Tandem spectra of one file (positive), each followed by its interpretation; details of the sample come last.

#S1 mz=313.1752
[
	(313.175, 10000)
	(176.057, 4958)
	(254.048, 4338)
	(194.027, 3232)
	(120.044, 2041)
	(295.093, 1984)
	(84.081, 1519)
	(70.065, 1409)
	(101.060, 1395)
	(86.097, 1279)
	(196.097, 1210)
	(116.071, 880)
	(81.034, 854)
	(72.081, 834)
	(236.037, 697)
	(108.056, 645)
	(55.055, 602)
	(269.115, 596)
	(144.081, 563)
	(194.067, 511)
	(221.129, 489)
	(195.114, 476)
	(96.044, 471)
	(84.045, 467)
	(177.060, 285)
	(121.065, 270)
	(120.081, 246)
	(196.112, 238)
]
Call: Fragments with one fitting formula: 144.081 C10H10N+, 121.065 C8H9O+, 116.071 C5H10NO2+, 101.060 C5H9O2+, 86.097 C5H12N+, 84.081 C5H10N+, 84.045 C4H6NO+, 81.034 C5H5O+, 72.081 C4H10N+, 70.065 C4H8N+, 55.055 C4H7+. Possible markers: 86.097 (leucine or isoleucine immonium), 84.081 (lysine or pipecolate immonium), 70.065 (proline immonium). Retention time: 142 s.

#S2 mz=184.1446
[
	(124.076, 10000) [C7H10NO+ loss of C2H8N2]
	(184.145, 8916) [precursor]
	(114.128, 4468) [C7H16N+ loss of C2H2N2O]
	(84.960, 3486)
	(166.086, 3262)
	(138.091, 3232) [C8H12NO+ loss of CH6N2]
	(110.060, 1791) [C6H8NO+ loss of C3H10N2]
	(113.964, 1404)
	(156.150, 1154) [C8H18N3+ loss of CO]
	(100.112, 1001) [C6H14N+ loss of C3H4N2O]
	(143.997, 759)
	(102.970, 714)
	(131.974, 679)
	(162.008, 575)
	(125.079, 566)
	(117.980, 559)
	(122.096, 551) [C8H12N+ loss of CH6N2O]
	(96.081, 520) [C6H10N+ loss of C3H8N2O]
	(121.101, 447)
	(95.086, 445) [C7H11+ loss of C2H7N3O]
	(93.070, 439) [C7H9+ loss of C2H9N3O]
	(120.981, 408)
	(84.081, 381)
	(114.966, 336)
	(139.076, 316)
	(123.081, 309)
	(83.086, 307)
	(159.970, 298)
]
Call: C9H18N3O+; most likely C9H17N3O as [M+H]+. No structure assigned. Class: Carboxylic acids and derivatives. A better scan would help confirm this. Estimated probability 0.83. Retention time: 143 s.
Candidates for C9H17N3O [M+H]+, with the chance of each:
- CCCCCC1C(=O)N=C(N)N1C (in silico): 13%
- not listed: 87%

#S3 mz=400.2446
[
	(144.102, 10000) [C7H14NO2+]
	(400.245, 8203) [precursor]
	(130.086, 1901) [C6H12NO2+]
	(126.091, 1301) [C7H12NO+]
	(271.165, 760) [C13H23N2O4+]
	(84.081, 670) [C5H10N+]
	(112.076, 667) [C6H10NO+]
	(101.060, 397)
	(145.106, 388)
	(86.097, 300)
	(98.096, 277)
	(70.065, 271)
	(158.118, 249)
	(253.155, 219)
]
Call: Tentative composition C19H34N3O6+. Estimated probability 0.58. Retention time: 144 s.

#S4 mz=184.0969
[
	(124.076, 10000) [C7H10NO+ loss of C2H4O2]
	(184.097, 7314) [precursor]
	(84.960, 6426)
	(166.086, 4800) [C9H12NO2+ loss of H2O]
	(138.091, 4622) [C8H12NO+ loss of CH2O2]
	(113.964, 2964)
	(143.997, 1832)
	(102.970, 1708)
	(114.128, 1593)
	(110.060, 1470) [C6H8NO+ loss of C3H6O2]
	(131.974, 1377)
	(162.007, 1200)
	(120.981, 875)
	(139.076, 835) [C8H11O2+ loss of CH3NO]
	(121.101, 755)
	(117.980, 734)
	(159.970, 589)
	(105.070, 583) [C8H9+ loss of CH5NO3]
	(114.966, 574)
	(100.076, 568) [C5H10NO+ loss of C4H4O2]
	(96.081, 552) [C6H10N+ loss of C3H4O3]
	(93.070, 536) [C7H9+ loss of C2H5NO3]
	(113.060, 533) [C6H9O2+ loss of C3H5NO]
	(123.081, 526) [C8H11O+ loss of CH3NO2]
	(122.097, 484) [C8H12N+ loss of CH2O3]
	(125.080, 471)
	(132.976, 458)
	(125.986, 457)
]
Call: C9H14NO3+; most likely C9H13NO3 as [M+H]+. No structure assigned. A better scan would help confirm this. Estimated probability 0.85. Retention time: 144 s.
Candidates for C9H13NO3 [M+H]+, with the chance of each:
- CC1(C)OC(=O)C2C(=O)NCCC21: 6%
- O=C(O)CC12CCCN1C(=O)CC2 (in silico): 4%
- not listed: 90%

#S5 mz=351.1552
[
	(170.081, 10000) [C8H12NO3+]
	(182.081, 9121) [C9H12NO3+]
	(120.081, 4666) [C8H10N+]
	(86.097, 3965) [C5H12N+]
	(84.081, 2059) [C5H10N+]
	(70.065, 1895) [C4H8N+]
	(233.165, 1688) [C14H21N2O+]
	(136.076, 1681) [C8H10NO+]
	(193.097, 1609) [C10H13N2O2+]
	(168.065, 1320) [C8H10NO3+]
	(116.071, 1063) [C5H10NO2+]
	(72.081, 996) [C4H10N+]
	(233.129, 944) [C13H17N2O2+]
	(288.170, 934)
	(124.076, 928) [C7H10NO+]
	(152.071, 916) [C8H10NO2+]
	(351.153, 804) [precursor]
	(129.102, 704) [C6H13N2O+]
	(159.113, 685) [C7H15N2O2+]
	(110.060, 667) [C6H8NO+]
	(166.086, 635) [C9H12NO2+]
	(234.168, 635)
	(171.085, 567)
	(164.071, 509) [C9H10NO2+]
	(132.102, 502) [C6H14NO2+]
	(108.044, 499) [C6H6NO+]
	(121.084, 479)
	(184.097, 478) [C9H14NO3+]
]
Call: Tentative composition C17H23N2O6+. This spectrum alone may not be enough to confirm it. Estimated probability 0.61. Retention time: 146 s.

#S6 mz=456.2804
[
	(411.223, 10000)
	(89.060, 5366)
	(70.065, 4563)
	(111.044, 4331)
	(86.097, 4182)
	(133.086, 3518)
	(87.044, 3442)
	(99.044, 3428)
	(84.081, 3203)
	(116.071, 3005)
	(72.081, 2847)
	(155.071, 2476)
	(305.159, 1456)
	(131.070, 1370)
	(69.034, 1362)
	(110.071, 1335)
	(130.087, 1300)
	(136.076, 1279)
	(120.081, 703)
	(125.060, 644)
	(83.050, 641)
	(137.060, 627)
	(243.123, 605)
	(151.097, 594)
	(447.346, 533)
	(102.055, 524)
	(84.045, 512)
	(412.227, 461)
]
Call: Losses from the precursor: C2H7N to 411.223. Tentative formulas, best first: C20H42NO10+ 0.53. If C20H42NO10+: fragments: 411.223 C18H35O10+, 243.123 C12H19O5+, 155.071 C8H11O3+, 151.097 C6H15O4+, 137.060 C8H9O2+, 133.086 C6H13O3+, 131.070 C6H11O3+, 125.060 C7H9O2+, 111.044 C6H7O2+, 99.044 C5H7O2+, 89.060 C4H9O2+, 87.044 C4H7O2+, 83.050 C5H7O+, 69.034 C4H5O+. Retention time: 147 s.

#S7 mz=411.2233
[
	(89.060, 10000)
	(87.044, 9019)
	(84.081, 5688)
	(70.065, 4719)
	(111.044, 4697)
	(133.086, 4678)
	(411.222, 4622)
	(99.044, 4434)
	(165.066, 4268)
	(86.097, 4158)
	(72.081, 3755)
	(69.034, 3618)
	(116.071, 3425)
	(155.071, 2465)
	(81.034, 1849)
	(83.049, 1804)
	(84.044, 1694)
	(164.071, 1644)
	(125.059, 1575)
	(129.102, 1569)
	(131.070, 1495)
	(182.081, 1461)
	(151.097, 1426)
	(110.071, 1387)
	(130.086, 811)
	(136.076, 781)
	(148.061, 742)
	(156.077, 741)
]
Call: Fragments with one fitting formula: 155.071 C8H11O3+, 133.086 C6H13O3+, 116.071 C5H10NO2+, 111.044 C6H7O2+, 89.060 C4H9O2+, 87.044 C4H7O2+, 86.097 C5H12N+, 84.081 C5H10N+, 84.044 C4H6NO+, 81.034 C5H5O+, 72.081 C4H10N+, 70.065 C4H8N+, 69.034 C4H5O+. Possible markers: 133.086 (polyethylene glycol unit), 89.060 (polyethylene glycol unit), 86.097 (leucine or isoleucine immonium). Tentative formulas, best first: C19H31N4O6+ 0.19. Retention time: 147 s.

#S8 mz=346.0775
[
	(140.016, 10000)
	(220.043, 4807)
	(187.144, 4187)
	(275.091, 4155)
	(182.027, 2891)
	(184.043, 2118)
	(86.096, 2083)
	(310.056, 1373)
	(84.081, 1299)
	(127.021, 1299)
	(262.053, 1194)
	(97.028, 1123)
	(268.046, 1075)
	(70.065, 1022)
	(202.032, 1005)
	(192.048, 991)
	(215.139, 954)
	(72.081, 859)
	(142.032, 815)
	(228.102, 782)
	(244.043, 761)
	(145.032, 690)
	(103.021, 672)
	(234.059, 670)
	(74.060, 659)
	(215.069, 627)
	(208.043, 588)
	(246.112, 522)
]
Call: Losses from the precursor: 2 H2O to 310.056. Fragments with one fitting formula: 86.096 C5H12N+, 84.081 C5H10N+, 74.060 C3H8NO+, 72.081 C4H10N+, 70.065 C4H8N+. Possible markers: 86.096 (leucine or isoleucine immonium). Retention time: 148 s.

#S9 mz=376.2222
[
	(233.165, 10000) [C14H21N2O+]
	(376.223, 8965) [precursor]
	(243.087, 3914)
	(86.097, 3142) [C5H12N+]
	(84.081, 2827) [C5H10N+]
	(70.065, 2349) [C4H8N+]
	(72.081, 1986) [C4H10N+]
	(116.071, 1943) [C5H10NO2+]
	(279.169, 1417) [C15H23N2O3+ loss of C5H7NO]
	(120.080, 1306) [C8H10N+]
	(81.034, 1235) [C5H5O+]
	(130.086, 869) [C6H12NO2+]
	(129.102, 748) [C6H13N2O+]
	(136.076, 735) [C8H10NO+]
	(159.092, 724) [C10H11N2+]
	(110.071, 721) [C5H8N3+]
	(84.045, 632) [C4H6NO+]
	(272.175, 624) [C16H22N3O+]
	(130.066, 601) [C9H8N+]
	(69.034, 596) [C4H5O+]
	(55.055, 587) [C4H7+]
	(358.127, 383)
	(234.168, 372)
	(170.060, 367)
	(148.075, 333)
	(261.160, 320)
	(315.131, 301)
	(233.129, 295)
]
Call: C20H30N3O4+; most likely C20H29N3O4 as [M+H]+. No structure assigned. Estimated probability 0.81. Retention time: 149 s.
Candidates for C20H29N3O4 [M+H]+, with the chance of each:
- Phe-Ile-Pro, CCC(C)C(NC(=O)C(N)Cc1ccccc1)C(=O)N1CCCC1C(=O)O: 5%
- Leu-Phe-Pro, CC(C)CC(N)C(=O)NC(Cc1ccccc1)C(=O)N1CCCC1C(=O)O: 4%
- Phe-Leu-Pro, CC(C)CC(NC(=O)C(N)Cc1ccccc1)C(=O)N1CCCC1C(=O)O: 4%
- Ile-Phe-Pro, CCC(C)C(N)C(=O)NC(Cc1ccccc1)C(=O)N1CCCC1C(=O)O: 4%
- not listed: 83%

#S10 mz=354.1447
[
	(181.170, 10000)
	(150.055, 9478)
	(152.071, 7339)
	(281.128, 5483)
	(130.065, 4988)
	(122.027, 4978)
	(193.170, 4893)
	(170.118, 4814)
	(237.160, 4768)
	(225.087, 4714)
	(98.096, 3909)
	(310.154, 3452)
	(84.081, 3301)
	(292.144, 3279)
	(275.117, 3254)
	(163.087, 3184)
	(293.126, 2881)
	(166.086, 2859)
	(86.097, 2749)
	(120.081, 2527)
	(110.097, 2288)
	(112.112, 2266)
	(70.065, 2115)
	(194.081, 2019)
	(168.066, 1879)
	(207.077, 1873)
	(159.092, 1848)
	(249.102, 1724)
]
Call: Losses from the precursor: CO2 to 310.154. Fragments with one fitting formula: 168.066 C8H10NO3+, 159.092 C10H11N2+, 130.065 C9H8N+, 120.081 C8H10N+, 112.112 C7H14N+, 110.097 C7H12N+, 98.096 C6H12N+, 86.097 C5H12N+, 84.081 C5H10N+, 70.065 C4H8N+. Possible markers: 159.092 (tryptophan immonium), 130.065 (indole methylene), 120.081 (phenylalanine immonium). Retention time: 152 s.

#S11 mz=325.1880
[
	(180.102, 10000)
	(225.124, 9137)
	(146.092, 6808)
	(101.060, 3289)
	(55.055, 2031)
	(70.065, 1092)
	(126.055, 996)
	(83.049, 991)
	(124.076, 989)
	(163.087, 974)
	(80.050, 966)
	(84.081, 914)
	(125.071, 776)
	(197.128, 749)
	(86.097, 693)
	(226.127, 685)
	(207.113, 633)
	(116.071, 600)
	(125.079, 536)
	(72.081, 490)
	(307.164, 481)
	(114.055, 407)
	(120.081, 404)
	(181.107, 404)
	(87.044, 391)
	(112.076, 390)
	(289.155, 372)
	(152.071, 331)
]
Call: Fragments with one fitting formula: 126.055 C6H8NO2+, 116.071 C5H10NO2+, 101.060 C5H9O2+, 86.097 C5H12N+, 84.081 C5H10N+, 80.050 C5H6N+, 70.065 C4H8N+, 55.055 C4H7+. Retention time: 152 s.

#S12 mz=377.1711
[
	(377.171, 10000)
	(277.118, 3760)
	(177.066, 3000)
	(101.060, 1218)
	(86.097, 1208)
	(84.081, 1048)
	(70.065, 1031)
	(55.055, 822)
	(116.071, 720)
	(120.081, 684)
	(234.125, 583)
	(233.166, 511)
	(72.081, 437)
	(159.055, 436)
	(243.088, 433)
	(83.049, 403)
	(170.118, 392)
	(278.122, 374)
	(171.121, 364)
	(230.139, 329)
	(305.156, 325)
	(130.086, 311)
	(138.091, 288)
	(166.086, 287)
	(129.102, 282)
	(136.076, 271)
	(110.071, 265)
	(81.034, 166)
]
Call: Fragments with one fitting formula: 170.118 C9H16NO2+, 130.086 C6H12NO2+, 120.081 C8H10N+, 116.071 C5H10NO2+, 86.097 C5H12N+, 84.081 C5H10N+, 83.049 C5H7O+, 72.081 C4H10N+, 70.065 C4H8N+, 55.055 C4H7+. Possible markers: 120.081 (phenylalanine immonium), 86.097 (leucine or isoleucine immonium), 84.081 (lysine or pipecolate immonium). Tentative formulas, best first: C19H25N2O6+ 0.16. Retention time: 154 s.

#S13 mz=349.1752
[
	(349.176, 10000) [precursor]
	(249.123, 2773) [C13H17N2O3+]
	(149.071, 364) [C8H9N2O+]
	(101.060, 285) [C5H9O2+]
	(86.096, 251) [C5H12N+]
	(70.065, 249) [C4H8N+]
	(55.055, 231) [C4H7+]
	(84.081, 220) [C5H10N+]
	(250.126, 148)
	(116.071, 148) [C5H10NO2+]
	(83.049, 132) [C5H7O+]
	(203.118, 118) [C12H15N2O+]
	(331.164, 109)
	(156.077, 105)
	(72.081, 91)
	(110.071, 81)
	(81.034, 79)
	(120.081, 66)
	(194.118, 61)
	(248.139, 58)
]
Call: Tentative composition C18H25N2O5+. Another ion of the same compound would help confirm this. Estimated probability 0.60. Retention time: 154 s.

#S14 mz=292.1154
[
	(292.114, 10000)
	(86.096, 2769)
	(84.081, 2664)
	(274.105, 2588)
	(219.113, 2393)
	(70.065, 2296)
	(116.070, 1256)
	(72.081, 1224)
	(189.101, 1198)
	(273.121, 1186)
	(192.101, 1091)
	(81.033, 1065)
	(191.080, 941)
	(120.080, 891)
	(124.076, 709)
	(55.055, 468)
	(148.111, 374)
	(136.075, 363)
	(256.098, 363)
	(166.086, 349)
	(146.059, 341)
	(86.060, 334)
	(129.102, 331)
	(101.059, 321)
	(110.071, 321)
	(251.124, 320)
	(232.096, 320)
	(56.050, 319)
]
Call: Losses from the precursor: H2O to 274.105. Fragments with one fitting formula: 148.111 C10H14N+, 120.080 C8H10N+, 116.070 C5H10NO2+, 110.071 C5H8N3+, 86.096 C5H12N+, 86.060 C4H8NO+, 84.081 C5H10N+, 72.081 C4H10N+, 70.065 C4H8N+, 56.050 C3H6N+, 55.055 C4H7+. Possible markers: 120.080 (phenylalanine immonium), 86.096 (leucine or isoleucine immonium), 84.081 (lysine or pipecolate immonium). Tentative formulas, best first: C13H19NNaO5+ 0.11. Retention time: 155 s.

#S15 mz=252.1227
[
	(234.148, 10000)
	(70.065, 9103) [C4H8N+]
	(234.112, 7511) [C13H16NO3+ loss of H2O]
	(144.081, 7449) [C10H10N+]
	(152.107, 7309) [C9H14NO+]
	(84.081, 6675) [C5H10N+]
	(86.097, 6271) [C5H12N+]
	(101.060, 5475) [C5H9O2+]
	(153.139, 5185)
	(55.055, 4283) [C4H7+]
	(206.118, 3929) [C12H16NO2+ loss of CH2O2]
	(129.102, 3281)
	(83.049, 2821) [C5H7O+]
	(233.165, 1868)
	(72.081, 1832) [C4H10N+]
	(119.086, 1719) [C9H11+]
	(235.151, 1666)
	(207.114, 1553)
	(192.102, 1550) [C11H14NO2+ loss of C2H4O2]
	(164.107, 1514) [C10H14NO+ loss of C3H4O3]
	(234.075, 1430)
	(105.070, 1424) [C8H9+]
	(69.070, 1413) [C5H9+]
	(152.071, 1400) [C8H10NO2+]
	(151.086, 1370)
	(147.081, 1361) [C10H11O+]
	(206.081, 1350) [C11H12NO3+ loss of C2H6O]
	(136.075, 1243) [C8H10NO+]
]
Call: C13H18NO4+; most likely C13H17NO4 as [M+H]+. No structure assigned. Estimated probability 0.84. Retention time: 155 s.

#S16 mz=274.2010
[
	(174.091, 10000)
	(84.081, 6830) [C5H10N+]
	(126.091, 5869) [C7H12NO+]
	(81.034, 4534) [C5H5O+]
	(70.065, 4011) [C4H8N+]
	(228.103, 3338)
	(101.059, 3108) [C5H9O2+]
	(55.055, 3034) [C4H7+]
	(215.069, 3009)
	(86.096, 2844) [C5H12N+]
	(257.093, 2662)
	(124.076, 2271) [C7H10NO+]
	(256.099, 1817)
	(61.011, 1764)
	(72.081, 1500) [C4H10N+]
	(229.099, 1494)
	(130.086, 1469) [C6H12NO2+]
	(189.124, 893)
	(83.049, 885) [C5H7O+]
	(120.081, 847) [C8H10N+]
	(110.071, 836)
	(116.071, 815) [C5H10NO2+]
	(90.055, 761) [C3H8NO2+]
	(193.123, 696) [C12H17O2+ loss of C2H11NO2]
	(136.076, 694) [C8H10NO+]
	(130.065, 692) [C9H8N+]
	(173.107, 628)
	(180.102, 604)
]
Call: Tentative composition C14H28NO4+. Estimated probability 0.55. Retention time: 156 s.

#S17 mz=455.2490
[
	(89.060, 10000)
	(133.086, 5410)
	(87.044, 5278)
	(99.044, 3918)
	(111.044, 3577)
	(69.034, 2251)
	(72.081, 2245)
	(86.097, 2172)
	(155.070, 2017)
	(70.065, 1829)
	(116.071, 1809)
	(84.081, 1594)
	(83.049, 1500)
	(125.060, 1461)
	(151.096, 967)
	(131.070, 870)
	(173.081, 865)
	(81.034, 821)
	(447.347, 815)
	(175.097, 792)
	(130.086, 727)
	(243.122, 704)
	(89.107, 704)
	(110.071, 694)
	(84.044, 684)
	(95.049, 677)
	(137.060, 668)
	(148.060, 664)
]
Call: Fragments with one fitting formula: 116.071 C5H10NO2+, 99.044 C5H7O2+, 89.107 C4H13N2+, 89.060 C4H9O2+, 87.044 C4H7O2+, 86.097 C5H12N+, 84.081 C5H10N+, 84.044 C4H6NO+, 83.049 C5H7O+, 81.034 C5H5O+, 72.081 C4H10N+, 70.065 C4H8N+, 69.034 C4H5O+. Possible markers: 89.060 (polyethylene glycol unit), 86.097 (leucine or isoleucine immonium), 84.081 (lysine or pipecolate immonium). Tentative formulas, best first: C21H35N4O7+ 0.17. Retention time: 157 s.

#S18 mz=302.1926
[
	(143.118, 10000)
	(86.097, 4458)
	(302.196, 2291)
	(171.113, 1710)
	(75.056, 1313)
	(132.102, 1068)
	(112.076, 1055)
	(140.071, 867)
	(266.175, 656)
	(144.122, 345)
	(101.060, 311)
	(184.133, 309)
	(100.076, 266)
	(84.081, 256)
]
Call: Fragments with one fitting formula: 132.102 C6H14NO2+, 86.097 C5H12N+, 75.056 C2H7N2O+. Possible markers: 86.097 (leucine or isoleucine immonium). Retention time: 158 s.

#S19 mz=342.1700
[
	(342.171, 10000) [precursor]
	(58.066, 4495) [C3H8N+]
	(297.111, 4414) [C18H17O4+ loss of C2H7N]
	(86.097, 3740) [C5H12N+]
	(265.086, 2886) [C17H13O3+ loss of C3H11NO]
	(116.071, 2852) [C5H10NO2+]
	(70.065, 2396) [C4H8N+]
	(84.081, 2312) [C5H10N+]
	(72.081, 1008) [C4H10N+]
	(126.091, 969) [C7H12NO+]
	(282.098, 909)
	(114.055, 805) [C5H8NO2+]
	(81.034, 753) [C5H5O+]
	(287.139, 726)
	(237.091, 598) [C16H13O2+]
	(298.114, 586)
	(242.119, 569) [C15H16NO2+]
	(55.055, 549) [C4H7+]
	(200.107, 534) [C13H14NO+]
	(184.133, 523) [C10H18NO2+]
	(130.086, 317) [C6H12NO2+]
	(180.066, 317) [C9H10NO3+]
	(283.097, 308) [C17H15O4+ loss of C3H9N]
	(120.081, 305) [C8H10N+]
	(83.086, 299) [C6H11+]
	(299.128, 294) [C18H19O4+ loss of C2H5N]
	(110.071, 272)
	(199.180, 272)
]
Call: C20H24NO4+; most likely C20H24NO4 as [M]+. No structure assigned. Estimated probability 0.82. Retention time: 158 s.
Candidates, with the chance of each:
- Magnoflorine, COc1cc2c3c(c1[O-])-c1c(ccc(OC)c1O)CC3[N+](C)(C)CC2 as [M]+: 11%
- COc1cc2c(cc1O)CC1c3c(cc(O)c(OC)c3-2)CC[N+]1(C)C as [M]+: 7%
- CCN1CCc2cc(OC)c(O)c3c2C1Cc1cc(O)c(OC)cc1-3 as [M+H]+: 6%
- COc1ccc2c(c1O)-c1c(OC)c(O)cc3c1C(C2)[N+](C)(C)CC3 as [M]+: 5%
- COc1cc2c3c(c1O)-c1c(ccc(O)c1OC)CC3[N+](C)(C)CC2 as [M]+: 4%
- not listed: 67%

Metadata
Species: Homo sapiens
Instrument: Q Exactive
This injection: method: C18 RP UHPLC positive, Q Exactive; material: stool; treatment: stored dry (no buffer)
Data set: Neurogerm Core buffer-stored samples.
